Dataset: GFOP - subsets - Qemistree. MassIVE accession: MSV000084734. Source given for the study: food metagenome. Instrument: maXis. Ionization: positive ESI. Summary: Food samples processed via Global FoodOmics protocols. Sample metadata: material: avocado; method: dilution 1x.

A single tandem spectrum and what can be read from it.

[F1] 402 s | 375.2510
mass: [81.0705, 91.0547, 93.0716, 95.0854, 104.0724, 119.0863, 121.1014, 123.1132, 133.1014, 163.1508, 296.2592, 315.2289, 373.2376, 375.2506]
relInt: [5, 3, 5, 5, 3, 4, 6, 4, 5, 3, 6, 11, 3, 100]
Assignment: Best ion formula, uncertain: C21H36NaO4+. Estimated probability 0.83.
Peaks: 81.0705 C6H9+; 91.0547 C7H7+; 95.0854 C7H11+; 119.0863 C9H11+; 133.1014 C10H13+; 315.2289 C19H32NaO2+ (C2H4O2 lost); 375.2506 precursor
